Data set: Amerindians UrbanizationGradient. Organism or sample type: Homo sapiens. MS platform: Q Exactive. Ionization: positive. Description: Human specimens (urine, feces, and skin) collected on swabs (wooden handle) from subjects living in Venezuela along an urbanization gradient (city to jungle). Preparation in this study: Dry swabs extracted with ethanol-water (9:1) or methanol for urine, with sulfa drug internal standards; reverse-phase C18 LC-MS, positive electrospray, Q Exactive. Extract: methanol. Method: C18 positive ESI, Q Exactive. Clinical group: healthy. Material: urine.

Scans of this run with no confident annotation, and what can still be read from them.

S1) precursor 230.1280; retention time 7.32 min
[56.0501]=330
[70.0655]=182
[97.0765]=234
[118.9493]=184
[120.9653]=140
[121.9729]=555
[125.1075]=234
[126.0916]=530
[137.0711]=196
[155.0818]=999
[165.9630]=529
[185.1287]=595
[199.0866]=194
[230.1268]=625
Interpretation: Mass differences fit CH5N to 199.0866. Fragments with one fitting formula: 155.0818 C7H11N2O2+, 137.0711 C7H9N2O+, 126.0916 C7H12NO+, 125.1075 C7H13N2+, 97.0765 C5H9N2+, 70.0655 C4H8N+, 56.0501 C3H6N+. Possible markers: 70.0655 (proline immonium).

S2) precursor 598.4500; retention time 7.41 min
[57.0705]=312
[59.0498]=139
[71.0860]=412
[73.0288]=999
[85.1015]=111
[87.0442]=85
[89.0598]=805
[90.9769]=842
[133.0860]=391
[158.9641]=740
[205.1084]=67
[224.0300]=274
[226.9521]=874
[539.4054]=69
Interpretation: Ion formula probably C30H64NO10+. This scan alone may not settle the call. Confidence 0.51.
Fragment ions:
- 57.0705: C4H9+
- 59.0498: C3H7O+
- 71.0860: C5H11+
- 73.0288: C3H5O2+
- 85.1015: C6H13+
- 87.0442: C4H7O2+
- 89.0598: C4H9O2+
- 133.0860: C6H13O3+

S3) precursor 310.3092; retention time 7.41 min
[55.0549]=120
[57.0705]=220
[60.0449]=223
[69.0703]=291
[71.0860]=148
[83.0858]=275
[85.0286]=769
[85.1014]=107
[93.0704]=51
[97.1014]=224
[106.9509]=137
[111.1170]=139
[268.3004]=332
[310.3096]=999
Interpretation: The ion is C20H40NO+. May be an in-source fragment. Confidence 1.00.
Fragment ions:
- 55.0549: C4H7+
- 57.0705: C4H9+
- 60.0449: C2H6NO+
- 69.0703: C5H9+
- 71.0860: C5H11+
- 83.0858: C6H11+
- 85.1014: C6H13+
- 93.0704: C7H9+
- 97.1014: C7H13+
- 111.1170: C8H15+ (C12H25NO lost)
- 268.3004: C18H38N+ (C2H2O lost)
- 310.3096: precursor

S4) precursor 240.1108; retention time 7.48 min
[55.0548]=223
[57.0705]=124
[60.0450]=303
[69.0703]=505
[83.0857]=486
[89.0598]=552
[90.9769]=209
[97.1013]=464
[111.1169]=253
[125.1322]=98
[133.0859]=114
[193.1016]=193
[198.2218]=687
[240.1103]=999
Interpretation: Fragments with one fitting formula: 97.1013 C7H13+, 89.0598 C4H9O2+, 83.0857 C6H11+, 69.0703 C5H9+, 60.0450 C2H6NO+, 57.0705 C4H9+, 55.0548 C4H7+. Possible markers: 89.0598 (polyethylene glycol unit).

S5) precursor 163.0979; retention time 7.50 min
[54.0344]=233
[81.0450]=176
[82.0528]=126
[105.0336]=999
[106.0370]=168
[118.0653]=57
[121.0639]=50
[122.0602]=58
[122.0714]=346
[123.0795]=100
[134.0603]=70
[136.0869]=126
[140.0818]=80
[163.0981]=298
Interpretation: The ion is C8H11N4+.

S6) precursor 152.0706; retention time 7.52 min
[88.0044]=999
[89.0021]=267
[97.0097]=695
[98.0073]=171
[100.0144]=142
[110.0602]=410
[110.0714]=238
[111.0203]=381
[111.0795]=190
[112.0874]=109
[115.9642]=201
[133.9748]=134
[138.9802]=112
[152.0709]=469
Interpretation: Ion C8H10NO2+, likely [M+H]+ of C8H9NO2; structure open. Some main peaks are unassigned, so the spectrum may be mixed.

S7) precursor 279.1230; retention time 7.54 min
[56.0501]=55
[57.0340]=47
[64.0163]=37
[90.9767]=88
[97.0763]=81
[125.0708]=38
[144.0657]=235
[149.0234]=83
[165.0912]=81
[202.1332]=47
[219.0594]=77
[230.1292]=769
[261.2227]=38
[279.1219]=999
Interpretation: Fragments with one fitting formula: 144.0657 C6H10NO3+, 97.0763 C5H9N2+, 57.0340 C3H5O+, 56.0501 C3H6N+.

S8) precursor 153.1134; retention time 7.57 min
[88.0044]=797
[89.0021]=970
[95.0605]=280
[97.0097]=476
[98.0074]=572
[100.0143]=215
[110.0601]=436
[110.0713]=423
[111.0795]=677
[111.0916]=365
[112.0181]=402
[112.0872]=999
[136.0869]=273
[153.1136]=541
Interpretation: Ion formula probably C7H13N4+.

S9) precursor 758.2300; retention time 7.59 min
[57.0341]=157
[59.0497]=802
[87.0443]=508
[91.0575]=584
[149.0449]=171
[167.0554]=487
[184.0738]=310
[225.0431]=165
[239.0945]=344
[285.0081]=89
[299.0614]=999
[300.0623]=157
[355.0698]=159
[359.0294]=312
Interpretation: Fragments with one fitting formula: 87.0443 C4H7O2+, 59.0497 C3H7O+, 57.0341 C3H5O+.

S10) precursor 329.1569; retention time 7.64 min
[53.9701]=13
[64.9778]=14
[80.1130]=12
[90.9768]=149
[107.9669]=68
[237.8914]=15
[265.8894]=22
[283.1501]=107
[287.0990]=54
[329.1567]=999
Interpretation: Ion formula probably C14H26NaO7+. This ion alone may not settle the call.

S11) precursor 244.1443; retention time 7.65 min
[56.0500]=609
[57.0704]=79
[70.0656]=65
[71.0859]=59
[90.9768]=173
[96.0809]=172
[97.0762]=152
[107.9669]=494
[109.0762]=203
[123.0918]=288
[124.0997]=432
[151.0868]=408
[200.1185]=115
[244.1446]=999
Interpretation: Ion C14H18N3O+, likely [M+H]+ of C14H17N3O; structure open. Confidence 0.75.
Fragment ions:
- 56.0500: C3H6N+ (C11H12N2O lost)
- 57.0704: C4H9+ (C10H9N3O lost)
- 70.0656: C4H8N+ (C10H10N2O lost)
- 71.0859: C5H11+ (C9H7N3O lost)
- 96.0809: C6H10N+ (C8H8N2O lost)
- 97.0762: C5H9N2+ (C9H9NO lost)
- 109.0762: C6H9N2+ (C8H9NO lost)
- 123.0918: C7H11N2+ (C7H7NO lost)
- 151.0868: C8H11N2O+ (C6H7N lost)
- 200.1185: C12H14N3+ (C2H4O lost)
- 244.1446: precursor

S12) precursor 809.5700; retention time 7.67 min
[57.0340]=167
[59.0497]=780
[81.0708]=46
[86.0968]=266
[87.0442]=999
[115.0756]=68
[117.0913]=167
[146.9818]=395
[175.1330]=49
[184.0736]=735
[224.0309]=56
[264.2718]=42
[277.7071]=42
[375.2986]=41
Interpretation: Fragments with one fitting formula: 117.0913 C6H13O2+, 115.0756 C6H11O2+, 87.0442 C4H7O2+, 86.0968 C5H12N+, 59.0497 C3H7O+, 57.0340 C3H5O+.

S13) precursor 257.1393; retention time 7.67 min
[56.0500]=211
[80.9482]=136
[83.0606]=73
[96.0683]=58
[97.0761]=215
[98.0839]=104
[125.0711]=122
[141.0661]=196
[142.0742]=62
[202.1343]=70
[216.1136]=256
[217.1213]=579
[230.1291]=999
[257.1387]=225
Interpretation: Ranked ion formulas (unconfirmed): C14H17N4O+, score 0.08. Mass differences fit HCN to 230.1291. Fragments with one fitting formula: 125.0711 C6H9N2O+, 97.0761 C5H9N2+, 83.0606 C4H7N2+, 56.0500 C3H6N+.

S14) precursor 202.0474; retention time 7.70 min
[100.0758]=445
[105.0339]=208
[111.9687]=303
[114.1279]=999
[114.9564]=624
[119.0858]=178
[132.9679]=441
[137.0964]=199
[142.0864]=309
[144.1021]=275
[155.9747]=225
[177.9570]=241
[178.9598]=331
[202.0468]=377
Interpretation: The ion is C9H9NNaO3+. This ion alone may not settle the call. Some main peaks are unassigned, so the spectrum may be mixed.

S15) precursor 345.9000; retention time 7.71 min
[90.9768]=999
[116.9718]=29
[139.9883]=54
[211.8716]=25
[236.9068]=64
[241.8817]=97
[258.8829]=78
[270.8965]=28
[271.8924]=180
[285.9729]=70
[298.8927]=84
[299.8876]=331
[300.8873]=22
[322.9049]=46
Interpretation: Likely inorganic or metal-containing ion. Confidence 0.80.
